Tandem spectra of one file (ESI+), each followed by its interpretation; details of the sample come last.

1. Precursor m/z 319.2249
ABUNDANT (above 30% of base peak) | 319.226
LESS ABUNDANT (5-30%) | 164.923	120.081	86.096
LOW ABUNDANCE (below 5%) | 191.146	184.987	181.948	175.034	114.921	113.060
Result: Small ions: 113.060 C6H9O2+, 86.096 C5H12N+. Commonly read as 86.096 (leucine or isoleucine immonium), though other structures fit. Formula: undetermined. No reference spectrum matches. RT = 958 s

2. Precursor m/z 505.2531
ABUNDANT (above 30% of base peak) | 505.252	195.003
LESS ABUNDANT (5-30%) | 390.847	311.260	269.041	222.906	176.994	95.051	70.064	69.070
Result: Likely the lipid LPG 16:1 (C22H43O9P, [M+Na]+). RT = 991 s.
Peak formulas, by exact mass: 69.070 C5H9+; 195.003 C3H9NaO6P+; 269.041 C6H15NaO8P+; 505.252 C22H43NaO9P+ precursor

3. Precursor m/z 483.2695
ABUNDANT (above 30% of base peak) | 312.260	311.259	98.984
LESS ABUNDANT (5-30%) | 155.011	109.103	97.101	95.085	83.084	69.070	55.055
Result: C22H44O9P+; most likely C22H43O9P as [M+H]+. No structure assigned. Likely class: Glycerophospholipids. RT = 993 s.
Peak formulas, by exact mass: 55.055 C4H7+; 69.070 C5H9+; 95.085 C7H11+; 97.101 C7H13+; 98.984 H4O4P+; 155.011 C3H8O5P+; 311.259 C19H35O3+ (C3H9O6P lost)

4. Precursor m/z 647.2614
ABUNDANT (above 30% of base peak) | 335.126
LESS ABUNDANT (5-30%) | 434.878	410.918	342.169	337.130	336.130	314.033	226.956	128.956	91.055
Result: Best ion formula, uncertain: C38H40NaO8+. A better scan would help confirm this. RT = 995 s.
Peak formulas, by exact mass: 91.055 C7H7+; 335.126 C19H20NaO4+

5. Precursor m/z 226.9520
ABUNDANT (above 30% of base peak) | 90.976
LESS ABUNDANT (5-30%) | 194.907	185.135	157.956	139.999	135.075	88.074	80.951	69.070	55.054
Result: Formula: undetermined. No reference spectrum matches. RT = 1015 s

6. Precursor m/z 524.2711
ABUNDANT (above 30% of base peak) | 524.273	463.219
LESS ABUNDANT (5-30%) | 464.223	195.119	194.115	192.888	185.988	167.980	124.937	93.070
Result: Small ions: 93.070 C7H9+. Formula: undetermined. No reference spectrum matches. RT = 1023 s

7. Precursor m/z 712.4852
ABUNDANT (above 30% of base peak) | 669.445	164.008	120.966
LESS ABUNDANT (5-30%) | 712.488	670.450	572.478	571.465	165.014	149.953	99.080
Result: Precursor loses C2H8NO4P to 571.465. Formula: undetermined. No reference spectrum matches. RT = 1033 s

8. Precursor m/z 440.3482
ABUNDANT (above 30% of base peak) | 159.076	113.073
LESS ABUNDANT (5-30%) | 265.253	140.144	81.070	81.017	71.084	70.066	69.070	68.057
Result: C24H46N3O4+; most likely C24H45N3O4 as [M+H]+. No structure assigned. Likely class: Carboxylic acids and derivatives. RT = 1035 s.
Peak formulas, by exact mass: 69.070 C5H9+; 70.066 C4H8N+; 81.017 CH5O4+; 81.070 C6H9+; 140.144 C9H18N+; 159.076 C6H11N2O3+; 265.253 C18H33O+ (C6H13N3O3 lost)

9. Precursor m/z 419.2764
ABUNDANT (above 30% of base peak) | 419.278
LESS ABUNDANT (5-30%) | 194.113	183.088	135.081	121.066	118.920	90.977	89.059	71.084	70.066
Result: Small ions: 135.081 C9H11O+. Formula: undetermined. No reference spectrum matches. RT = 1039 s

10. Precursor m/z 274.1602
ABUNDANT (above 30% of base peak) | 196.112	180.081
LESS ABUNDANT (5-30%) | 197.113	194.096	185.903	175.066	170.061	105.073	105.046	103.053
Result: Precursor loses C6H6 to 196.112. Tentative formulas, best first: C20H20N+ (score 0.65, explains 33%). Top candidate: [M+H]+ of C20H19N. If C20H20N+: peaks explained: 196.112 C14H14N+, 194.096 C14H12N+, 180.081 C13H10N+. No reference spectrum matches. RT = 1067 s

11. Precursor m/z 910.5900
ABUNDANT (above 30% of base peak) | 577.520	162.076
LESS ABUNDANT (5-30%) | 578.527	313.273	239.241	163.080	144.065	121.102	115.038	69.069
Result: Small ions: 121.102 C9H13+, 69.069 C5H9+. Formula: undetermined. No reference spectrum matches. RT = 1074 s

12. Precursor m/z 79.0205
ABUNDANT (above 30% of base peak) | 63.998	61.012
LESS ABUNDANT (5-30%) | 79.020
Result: Composition C2H7OS+; not identified further. RT = 1084 s.
Structure candidates for C2H6OS [M+H]+, most likely first: 9% Dimethyl sulfoxide, C[S+](C)[O-]; 7% 2-Mercaptoethanol, OCCS; 4% methylsulfanyloxymethane, COSC; 4% C=S(C)O; 4% 1-sulfanylethanol, CC(O)S; 72% other

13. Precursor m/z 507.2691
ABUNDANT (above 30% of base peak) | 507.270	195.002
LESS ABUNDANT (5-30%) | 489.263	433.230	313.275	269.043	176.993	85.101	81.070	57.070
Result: A weak lead: LPG 16:0, C22H45O9P, [M+Na]+. RT = 1126 s.
Peak formulas, by exact mass: 57.070 C4H9+; 81.070 C6H9+; 85.101 C6H13+; 176.993 C3H7NaO5P+; 195.002 C3H9NaO6P+; 313.275 C19H37O3+ (C3H8NaO6P lost); 507.270 C22H45NaO9P+ precursor

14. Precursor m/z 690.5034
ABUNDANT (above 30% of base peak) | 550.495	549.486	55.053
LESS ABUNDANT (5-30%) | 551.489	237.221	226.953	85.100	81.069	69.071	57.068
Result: Precursor loses C2H8NO4P to 549.486. Formula: undetermined. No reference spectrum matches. RT = 1131 s

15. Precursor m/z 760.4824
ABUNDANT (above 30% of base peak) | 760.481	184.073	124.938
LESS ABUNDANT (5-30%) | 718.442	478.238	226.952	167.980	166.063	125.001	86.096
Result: Small ions: 86.096 C5H12N+. Formula: undetermined. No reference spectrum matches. RT = 1134 s

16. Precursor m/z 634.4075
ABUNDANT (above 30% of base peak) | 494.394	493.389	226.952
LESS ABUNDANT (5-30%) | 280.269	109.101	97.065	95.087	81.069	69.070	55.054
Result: Best ion formula, uncertain: C32H61NO9P+. Likely class: Glycerophospholipids. RT = 1136 s.
Peak formulas, by exact mass: 55.054 C4H7+; 69.070 C5H9+; 81.069 C6H9+; 95.087 C7H11+; 97.065 C6H9O+; 109.101 C8H13+; 493.389 C30H53O5+ (C2H8NO4P lost)

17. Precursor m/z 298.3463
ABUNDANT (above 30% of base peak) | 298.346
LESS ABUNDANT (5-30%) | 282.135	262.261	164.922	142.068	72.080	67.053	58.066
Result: Best ion formula, uncertain: C20H44N+. A better scan would help confirm this. RT = 1143 s

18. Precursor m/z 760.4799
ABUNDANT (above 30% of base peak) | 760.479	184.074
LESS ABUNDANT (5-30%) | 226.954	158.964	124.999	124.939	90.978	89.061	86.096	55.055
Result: Small ions: 86.096 C5H12N+. Formula: undetermined. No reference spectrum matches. RT = 1159 s

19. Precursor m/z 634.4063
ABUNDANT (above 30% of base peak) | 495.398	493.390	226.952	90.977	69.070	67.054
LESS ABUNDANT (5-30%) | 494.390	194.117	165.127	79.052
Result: Best ion formula, uncertain: C32H61NO9P+. A better scan would help confirm this. RT = 1164 s

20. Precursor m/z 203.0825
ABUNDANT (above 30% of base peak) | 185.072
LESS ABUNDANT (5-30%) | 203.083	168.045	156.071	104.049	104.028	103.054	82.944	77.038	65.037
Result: [M+H]+ of C11H10N2O2; best candidate, uncertain: Vasicinone, O=c1c2ccccc2nc2n1CCC2O. A better scan would help confirm this. RT = 1172 s.
Structure candidates for C11H10N2O2 [M+H]+, most likely first: 67% Vasicinone, O=c1c2ccccc2nc2n1CCC2O; 33% other
Peak formulas, by exact mass: 77.038 C6H5+ (C5H6N2O2 lost); 103.054 C8H7+ (C3H4N2O2 lost); 104.049 C7H6N+ (C4H5NO2 lost); 168.045 C11H6NO+ (H2O + NH3 lost); 185.072 C11H9N2O+ (H2O lost); 203.083 C11H11N2O2+ precursor

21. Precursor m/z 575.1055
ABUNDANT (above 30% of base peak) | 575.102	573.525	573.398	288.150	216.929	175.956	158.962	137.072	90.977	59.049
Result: Small ions: 59.049 C3H7O+. Formula: undetermined. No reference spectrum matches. RT = 1178 s

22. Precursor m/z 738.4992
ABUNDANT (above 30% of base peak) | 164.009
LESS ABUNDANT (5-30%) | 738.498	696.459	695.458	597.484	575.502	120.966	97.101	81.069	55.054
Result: Small ions: 97.101 C7H13+, 55.054 C4H7+. Formula: undetermined. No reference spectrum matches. RT = 1190 s

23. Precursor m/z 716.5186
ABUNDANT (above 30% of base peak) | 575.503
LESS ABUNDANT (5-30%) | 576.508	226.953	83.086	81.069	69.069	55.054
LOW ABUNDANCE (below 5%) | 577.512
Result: Small ions: 83.086 C6H11+, 69.069 C5H9+, 55.054 C4H7+. Formula: undetermined. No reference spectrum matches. RT = 1225 s

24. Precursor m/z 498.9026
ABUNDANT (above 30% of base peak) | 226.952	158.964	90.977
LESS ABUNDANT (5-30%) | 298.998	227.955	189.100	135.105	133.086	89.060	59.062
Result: Probably not a sample metabolite as such: salt cluster ion, C7H3O10F6Na6+. RT = 1235 s

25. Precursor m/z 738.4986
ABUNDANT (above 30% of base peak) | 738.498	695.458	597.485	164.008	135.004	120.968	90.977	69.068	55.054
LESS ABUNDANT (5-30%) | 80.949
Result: Small ions: 55.054 C4H7+. Formula: undetermined. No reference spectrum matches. RT = 1236 s

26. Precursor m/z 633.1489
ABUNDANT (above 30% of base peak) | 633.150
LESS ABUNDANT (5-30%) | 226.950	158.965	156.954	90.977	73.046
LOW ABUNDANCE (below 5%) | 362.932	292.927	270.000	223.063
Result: Formula: undetermined. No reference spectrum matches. RT = 1245 s

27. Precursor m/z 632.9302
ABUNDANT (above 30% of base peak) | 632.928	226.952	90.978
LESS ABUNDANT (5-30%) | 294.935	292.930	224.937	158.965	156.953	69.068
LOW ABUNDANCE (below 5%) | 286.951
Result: Reads as inorganic or metal-containing ion. RT = 1272 s

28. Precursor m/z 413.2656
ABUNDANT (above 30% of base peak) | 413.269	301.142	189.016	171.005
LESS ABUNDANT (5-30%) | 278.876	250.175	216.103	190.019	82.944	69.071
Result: [M+Na]+ of C24H38O4; a weak lead is Diisooctyl phthalate, CC(C)CCCCCOC(=O)c1ccccc1C(=O)OCCCCCC(C)C or something close to it. RT = 1281 s

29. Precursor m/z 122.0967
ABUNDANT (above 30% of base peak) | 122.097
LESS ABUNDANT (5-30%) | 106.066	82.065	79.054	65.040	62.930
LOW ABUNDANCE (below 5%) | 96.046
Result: C8H12N+; most likely C8H11N as [M+H]+. No structure assigned. RT = 1347 s

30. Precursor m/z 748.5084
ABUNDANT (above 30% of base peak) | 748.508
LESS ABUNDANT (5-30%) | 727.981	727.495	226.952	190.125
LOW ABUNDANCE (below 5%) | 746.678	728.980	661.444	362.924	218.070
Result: Formula: undetermined. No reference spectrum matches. RT = 1357 s

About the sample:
Sample origin: Pseudomonas aeruginosa
Mass spectrometer: timsTOF Pro
Study design: Clinical Pseudomonas aeruginosa isolates were grown in LB medium under standard conditions and their cell-pellet metabolomes profiled by untargeted LC-MS. Strains were grouped by virulence (Galleria mellonella model) and biofilm phenotype to find metabolites that distinguish virulent from avirulent strains.
Extract: methanol
Medium: LB medium
Strain: isolate ESP027
Material: bacterial cell pellet
Method: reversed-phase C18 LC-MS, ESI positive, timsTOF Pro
Time: grown to OD600 about 2
Title: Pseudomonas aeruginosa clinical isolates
